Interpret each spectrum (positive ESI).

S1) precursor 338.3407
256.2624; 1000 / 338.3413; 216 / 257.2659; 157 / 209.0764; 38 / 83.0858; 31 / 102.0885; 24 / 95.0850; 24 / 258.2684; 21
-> Likely N-cyclohexylhexadecanamide, CCCCCCCCCCCCCCCC(=O)NC1CCCCC1 or a close isomer (C22H43NO, [M+H]+). Likely class: Fatty Acyls. Confidence 0.74. tR 402 s.
Assigned peaks: 256.2624: C16H34NO+ loss of C6H10; 338.3413: precursor
Ranked candidates for C22H43NO [M+H]+: N-cyclohexylhexadecanamide, CCCCCCCCCCCCCCCC(=O)NC1CCCCC1, p=0.74; something else, p=0.26

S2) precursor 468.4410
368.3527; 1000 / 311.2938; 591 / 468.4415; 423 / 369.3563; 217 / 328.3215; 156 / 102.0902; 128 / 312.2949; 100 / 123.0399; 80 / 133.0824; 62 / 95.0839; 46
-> Best ion formula, uncertain: C29H58NO3+. This scan alone may not settle the call. tR 332 s.

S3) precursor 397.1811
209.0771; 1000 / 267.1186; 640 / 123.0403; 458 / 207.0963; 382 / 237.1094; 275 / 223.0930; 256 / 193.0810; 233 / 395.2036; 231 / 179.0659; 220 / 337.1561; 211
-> C18H30NaO8+; most likely C18H30O8 as [M+Na]+. No structure assigned. This scan alone may not settle the call. Confidence 0.79. tR 462 s.
Assigned peaks: 179.0659: C8H12NaO3+; 193.0810: C9H14NaO3+; 207.0963: C10H16NaO3+

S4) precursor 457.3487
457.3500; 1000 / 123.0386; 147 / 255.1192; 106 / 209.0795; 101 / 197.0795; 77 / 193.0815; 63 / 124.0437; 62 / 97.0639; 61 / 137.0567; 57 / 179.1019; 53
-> Formula: undetermined. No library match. tR 365 s.

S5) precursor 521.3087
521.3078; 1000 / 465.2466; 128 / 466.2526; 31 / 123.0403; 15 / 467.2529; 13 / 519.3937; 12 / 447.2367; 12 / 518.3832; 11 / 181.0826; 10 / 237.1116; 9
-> Composition C27H46NaO8+; not identified further. This scan alone may not settle the call. tR 379 s.

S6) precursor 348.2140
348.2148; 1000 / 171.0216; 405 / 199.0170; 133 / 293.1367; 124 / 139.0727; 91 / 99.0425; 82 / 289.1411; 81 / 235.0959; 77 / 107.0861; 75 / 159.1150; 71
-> C18H31NNaO4+; most likely C18H31NO4 as [M+Na]+. No structure assigned. Another ion of the same compound would help confirm this. Confidence 0.87. tR 317 s.
Assigned peaks: 99.0425: C5H7O2+; 107.0861: C8H11+; 139.0727: C6H12NaO2+; 159.1150: C12H15+; 289.1411: C15H22NaO4+ loss of C3H9N; 348.2148: precursor

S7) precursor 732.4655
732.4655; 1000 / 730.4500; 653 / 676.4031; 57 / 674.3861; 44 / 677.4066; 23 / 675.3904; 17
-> Ranked ion formulas (unconfirmed): C41H66NO10+ (100% of fragment height). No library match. tR 399 s.

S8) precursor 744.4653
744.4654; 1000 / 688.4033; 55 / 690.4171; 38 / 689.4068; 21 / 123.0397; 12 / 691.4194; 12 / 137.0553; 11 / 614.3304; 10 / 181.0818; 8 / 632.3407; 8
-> Ranked ion formulas (unconfirmed): C40H67NNaO10+ (100% of fragment height). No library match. tR 403 s.

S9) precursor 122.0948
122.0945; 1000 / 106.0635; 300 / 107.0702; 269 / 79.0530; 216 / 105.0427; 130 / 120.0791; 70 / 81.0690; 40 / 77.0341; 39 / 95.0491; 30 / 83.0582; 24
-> C8H12N+; most likely C8H11N as [M+H]+. No structure assigned. Confidence 0.89. tR 449 s.
Assigned peaks: 79.0530: C6H7+ loss of C2H5N; 81.0690: C6H9+ loss of C2H3N; 106.0635: C7H8N+ loss of CH4; 122.0945: precursor
Ranked candidates for C8H11N [M+H]+: 2,4,6-Trimethylpyridine, Cc1cc(C)nc(C)c1, p=0.21; 3,5-Xylidine, Cc1cc(C)cc(N)c1, p=0.04; 2,3-Xylidine, Cc1cccc(N)c1C, p=0.03; 2,4-Dimethylaniline, Cc1ccc(N)c(C)c1, p=0.03; something else, p=0.69

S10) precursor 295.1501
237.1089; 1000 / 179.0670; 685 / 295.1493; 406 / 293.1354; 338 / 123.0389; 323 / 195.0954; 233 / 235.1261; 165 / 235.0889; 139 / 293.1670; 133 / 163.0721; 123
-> Best ion formula, uncertain: C14H24NaO5+. Confidence 0.80. tR 465 s.
Assigned peaks: 163.0721: C8H12NaO2+; 179.0670: C8H12NaO3+; 295.1493: precursor
Ranked candidates for C14H24O5 [M+Na]+: 1,2-bis[(4S)-2,2-dimethyl-1,3-dioxolan-4-yl]but-3-en-2-ol, C=CC(O)(CC1COC(C)(C)O1)C1COC(C)(C)O1, p=0.16; something else, p=0.84

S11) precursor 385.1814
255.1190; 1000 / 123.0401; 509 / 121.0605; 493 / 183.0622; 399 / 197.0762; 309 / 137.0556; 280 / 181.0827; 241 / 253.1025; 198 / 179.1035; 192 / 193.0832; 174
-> Best ion formula, uncertain: C17H30NaO8+. Confidence 0.60. tR 458 s.
Assigned peaks: 121.0605: C6H10NaO+; 137.0556: C6H10NaO2+; 179.1035: C9H16NaO2+; 183.0622: C7H12NaO4+; 197.0762: C8H14NaO4+; 253.1025: C11H18NaO5+

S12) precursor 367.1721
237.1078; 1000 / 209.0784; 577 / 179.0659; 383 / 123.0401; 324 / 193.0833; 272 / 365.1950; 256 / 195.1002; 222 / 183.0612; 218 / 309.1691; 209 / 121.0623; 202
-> Best ion formula, uncertain: C17H28NaO7+. The call may need more than this one scan. Confidence 0.68. tR 411 s.
Assigned peaks: 121.0623: C6H10NaO+; 179.0659: C8H12NaO3+; 183.0612: C7H12NaO4+; 195.1002: C11H15O3+; 309.1691: C17H25O5+ loss of H3NaO2

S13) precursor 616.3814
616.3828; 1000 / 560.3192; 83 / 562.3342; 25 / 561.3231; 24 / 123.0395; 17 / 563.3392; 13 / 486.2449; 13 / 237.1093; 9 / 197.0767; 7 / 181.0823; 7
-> Ranked ion formulas (unconfirmed): C33H55NNaO8+ (95% of fragment height). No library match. tR 383 s.

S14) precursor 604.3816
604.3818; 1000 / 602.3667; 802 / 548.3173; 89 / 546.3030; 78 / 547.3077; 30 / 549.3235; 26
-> Losses from the precursor: C4H8 to 548.3173. Ranked ion formulas (unconfirmed): C34H54NO8+ (95% of fragment height); C32H55NNaO8+ (95% of fragment height). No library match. tR 379 s.

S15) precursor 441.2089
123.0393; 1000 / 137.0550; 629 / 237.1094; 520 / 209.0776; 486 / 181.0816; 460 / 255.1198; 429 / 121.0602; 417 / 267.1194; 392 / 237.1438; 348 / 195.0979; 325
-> C20H34NaO9+; most likely C20H34O9 as [M+Na]+. No structure assigned. This scan alone may not settle the call. Confidence 0.81. tR 431 s.
Assigned peaks: 121.0602: C6H10NaO+; 137.0550: C6H10NaO2+; 195.0979: C9H16NaO3+; 237.1438: C12H22NaO3+

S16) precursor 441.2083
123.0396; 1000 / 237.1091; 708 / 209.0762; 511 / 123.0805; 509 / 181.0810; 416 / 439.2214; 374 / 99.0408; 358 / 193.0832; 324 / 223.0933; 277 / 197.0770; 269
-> C20H34NaO9+; most likely C20H34O9 as [M+Na]+. No structure assigned. This scan alone may not settle the call. Confidence 0.80. tR 363 s.
Assigned peaks: 99.0408: C3H8NaO2+; 123.0805: C8H11O+; 197.0770: C8H14NaO4+

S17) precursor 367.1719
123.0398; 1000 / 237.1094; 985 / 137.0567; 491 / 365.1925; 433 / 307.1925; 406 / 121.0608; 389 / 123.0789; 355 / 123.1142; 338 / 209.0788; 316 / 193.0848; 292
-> Best ion formula, uncertain: C19H23N6S+. This scan alone may not settle the call. Much of the strong signal is not assigned to this ion. tR 368 s.

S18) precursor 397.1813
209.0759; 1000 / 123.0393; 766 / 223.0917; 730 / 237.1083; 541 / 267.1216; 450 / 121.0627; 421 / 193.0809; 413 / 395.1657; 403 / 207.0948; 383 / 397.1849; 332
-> C18H30NaO8+; most likely C18H30O8 as [M+Na]+. No structure assigned. This scan alone may not settle the call. Confidence 0.78. tR 423 s.
Assigned peaks: 193.0809: C9H14NaO3+; 223.0917: C10H16NaO4+; 267.1216: C14H19O5+; 397.1849: precursor

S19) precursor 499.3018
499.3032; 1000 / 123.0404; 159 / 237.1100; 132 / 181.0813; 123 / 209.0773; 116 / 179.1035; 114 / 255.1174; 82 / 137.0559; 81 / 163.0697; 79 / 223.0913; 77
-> C28H44NaO6+; most likely C28H44O6 as [M+Na]+. No structure assigned. Another ion of the same compound would help confirm this. Confidence 0.74. tR 383 s.
Assigned peaks: 137.0559: C6H10NaO2+; 179.1035: C9H16NaO2+; 223.0913: C10H16NaO4+; 255.1174: C11H20NaO5+; 499.3032: precursor

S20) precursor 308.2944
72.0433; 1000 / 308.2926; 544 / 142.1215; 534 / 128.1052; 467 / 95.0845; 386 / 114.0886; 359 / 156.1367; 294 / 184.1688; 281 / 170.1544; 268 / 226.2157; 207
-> A weak lead: FA 18:2 amide of dimethylamine, C20H37NO, [M+H]+. Confidence 0.58. tR 372 s.
Assigned peaks: 72.0433: C3H6NO+; 95.0845: C7H11+; 128.1052: C7H14NO+; 142.1215: C8H16NO+; 156.1367: C9H18NO+; 184.1688: C11H22NO+; 226.2157: C14H28NO+ loss of C6H10; 308.2926: precursor

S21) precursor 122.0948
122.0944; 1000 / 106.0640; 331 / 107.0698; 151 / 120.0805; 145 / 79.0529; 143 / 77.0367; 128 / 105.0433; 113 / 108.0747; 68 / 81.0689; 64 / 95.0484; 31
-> C8H12N+; most likely C8H11N as [M+H]+. No structure assigned. Confidence 0.89. tR 414 s.
Assigned peaks: 77.0367: C6H5+ loss of C2H7N; 79.0529: C6H7+ loss of C2H5N; 81.0689: C6H9+ loss of C2H3N; 106.0640: C7H8N+ loss of CH4; 122.0944: precursor
Ranked candidates for C8H11N [M+H]+: 2,4,6-Trimethylpyridine, Cc1cc(C)nc(C)c1, p=0.21; 3,5-Xylidine, Cc1cc(C)cc(N)c1, p=0.04; 2,3-Xylidine, Cc1cccc(N)c1C, p=0.03; 2,4-Dimethylaniline, Cc1ccc(N)c(C)c1, p=0.03; something else, p=0.69

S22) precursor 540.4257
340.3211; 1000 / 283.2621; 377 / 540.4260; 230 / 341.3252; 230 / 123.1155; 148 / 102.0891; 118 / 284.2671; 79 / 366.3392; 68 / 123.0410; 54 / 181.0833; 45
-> C31H58NO6+; most likely C31H57NO6 as [M+H]+. No structure assigned. Confidence 0.79. tR 319 s.
Assigned peaks: 123.1155: C9H15+; 283.2621: C18H35O2+; 340.3211: C21H42NO2+; 540.4260: precursor
Ranked candidates for C31H57NO6 [M+H]+: CCCCCCCCCCCCCCCC(=O)OCCN1C(C)(C)CC(OC(=O)CCC(=O)O)CC1(C)C (in silico), p=0.23; something else, p=0.77

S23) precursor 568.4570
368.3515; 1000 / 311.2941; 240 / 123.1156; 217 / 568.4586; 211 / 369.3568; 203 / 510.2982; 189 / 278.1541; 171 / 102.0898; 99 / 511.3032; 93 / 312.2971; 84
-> C33H62NO6+; most likely C33H61NO6 as [M+H]+. No structure assigned. Confidence 0.79. tR 338 s.
Assigned peaks: 102.0898: C5H12NO+; 123.1156: C9H15+; 311.2941: C20H39O2+; 368.3515: C23H46NO2+; 568.4586: precursor
Ranked candidates for C33H61NO6 [M+H]+: CCCCCCCCCCCCCCCCCC(=O)OCCN1C(C)(C)CC(OC(=O)CCC(=O)O)CC1(C)C (in silico), p=0.21; something else, p=0.79

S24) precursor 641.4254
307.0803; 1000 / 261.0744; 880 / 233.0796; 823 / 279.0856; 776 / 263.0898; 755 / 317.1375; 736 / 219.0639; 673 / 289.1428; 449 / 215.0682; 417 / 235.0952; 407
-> Best ion formula, uncertain: C35H61O10+. Another ion of the same compound would help confirm this. Confidence 0.57. tR 405 s.
Assigned peaks: 215.0682: C13H11O3+; 219.0639: C12H11O4+; 233.0796: C13H13O4+; 235.0952: C13H15O4+; 261.0744: C14H13O5+; 263.0898: C14H15O5+; 279.0856: C14H15O6+; 289.1428: C17H21O4+; 307.0803: C15H15O7+; 317.1375: C18H21O5+

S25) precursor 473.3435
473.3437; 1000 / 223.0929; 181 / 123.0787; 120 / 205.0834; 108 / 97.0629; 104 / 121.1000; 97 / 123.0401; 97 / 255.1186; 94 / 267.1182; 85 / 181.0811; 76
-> Fragments with one fitting formula: 121.1000 C9H13+. Formula: undetermined. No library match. tR 335 s.

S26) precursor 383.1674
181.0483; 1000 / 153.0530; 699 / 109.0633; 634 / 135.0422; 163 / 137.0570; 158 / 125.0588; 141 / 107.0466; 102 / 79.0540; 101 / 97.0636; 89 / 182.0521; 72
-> Fragments with one fitting formula: 79.0540 C6H7+. Ranked ion formulas (unconfirmed): C17H28NaO8+ (97% of fragment height). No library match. tR 356 s.

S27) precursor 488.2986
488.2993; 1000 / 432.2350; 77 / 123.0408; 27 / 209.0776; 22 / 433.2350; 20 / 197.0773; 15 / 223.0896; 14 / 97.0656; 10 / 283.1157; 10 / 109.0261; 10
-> Losses from the precursor: C4H8 to 432.2350. Formula: undetermined. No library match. tR 358 s.

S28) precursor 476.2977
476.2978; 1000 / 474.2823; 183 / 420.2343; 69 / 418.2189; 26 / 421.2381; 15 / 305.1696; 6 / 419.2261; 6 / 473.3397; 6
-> Best ion formula, uncertain: C25H43NNaO6+. This scan alone may not settle the call. tR 352 s.

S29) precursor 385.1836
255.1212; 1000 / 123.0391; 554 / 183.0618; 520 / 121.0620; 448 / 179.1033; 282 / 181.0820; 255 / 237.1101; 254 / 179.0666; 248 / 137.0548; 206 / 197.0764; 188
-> Best ion formula, uncertain: C17H30NaO8+. Confidence 0.60. tR 419 s.
Assigned peaks: 121.0620: C6H10NaO+; 179.0666: C8H12NaO3+; 179.1033: C9H16NaO2+; 183.0618: C7H12NaO4+; 197.0764: C8H14NaO4+; 255.1212: C13H19O5+

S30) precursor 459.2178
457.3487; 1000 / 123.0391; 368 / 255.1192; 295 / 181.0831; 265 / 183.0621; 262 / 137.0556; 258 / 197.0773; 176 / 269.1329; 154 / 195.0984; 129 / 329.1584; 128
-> Likely magnesium adduct ion: MgC16H38N3O8Cl+. Confidence 0.85. tR 476 s.

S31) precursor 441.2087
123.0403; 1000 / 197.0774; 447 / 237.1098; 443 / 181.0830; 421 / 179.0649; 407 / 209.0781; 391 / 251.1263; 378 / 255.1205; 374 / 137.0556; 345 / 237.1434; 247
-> C20H34NaO9+; most likely C20H34O9 as [M+Na]+. No structure assigned. This scan alone may not settle the call. Confidence 0.79. tR 393 s.
Assigned peaks: 137.0556: C6H10NaO2+; 197.0774: C8H14NaO4+; 237.1434: C12H22NaO3+; 251.1263: C14H19O4+; 255.1205: C13H19O5+

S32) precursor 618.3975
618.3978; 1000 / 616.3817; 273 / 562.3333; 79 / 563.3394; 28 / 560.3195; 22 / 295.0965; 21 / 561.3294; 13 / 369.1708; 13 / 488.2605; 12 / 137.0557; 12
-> Losses from the precursor: C4H8 to 562.3333. Ranked ion formulas (unconfirmed): C33H57NNaO8+ (89% of fragment height). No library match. tR 385 s.

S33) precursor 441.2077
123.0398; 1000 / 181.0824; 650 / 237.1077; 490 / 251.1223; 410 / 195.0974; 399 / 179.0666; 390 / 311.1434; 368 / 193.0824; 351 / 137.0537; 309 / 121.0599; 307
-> C20H34NaO9+; most likely C20H34O9 as [M+Na]+. No structure assigned. This scan alone may not settle the call. Confidence 0.74. tR 466 s.
Assigned peaks: 179.0666: C8H12NaO3+; 193.0824: C9H14NaO3+; 195.0974: C9H16NaO3+; 251.1223: C12H20NaO4+; 311.1434: C14H24NaO6+

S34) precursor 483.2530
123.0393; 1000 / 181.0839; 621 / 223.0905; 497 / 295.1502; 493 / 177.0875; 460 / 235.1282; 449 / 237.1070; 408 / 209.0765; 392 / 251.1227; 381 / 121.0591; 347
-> Best ion formula, uncertain: C23H40NaO9+. This scan alone may not settle the call. Confidence 0.59. tR 463 s.
Assigned peaks: 177.0875: C9H14NaO2+; 223.0905: C10H16NaO4+; 235.1282: C12H20NaO3+; 251.1227: C12H20NaO4+

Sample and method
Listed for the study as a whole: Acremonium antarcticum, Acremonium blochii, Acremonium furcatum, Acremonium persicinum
Acquired on: impact HD
Preparation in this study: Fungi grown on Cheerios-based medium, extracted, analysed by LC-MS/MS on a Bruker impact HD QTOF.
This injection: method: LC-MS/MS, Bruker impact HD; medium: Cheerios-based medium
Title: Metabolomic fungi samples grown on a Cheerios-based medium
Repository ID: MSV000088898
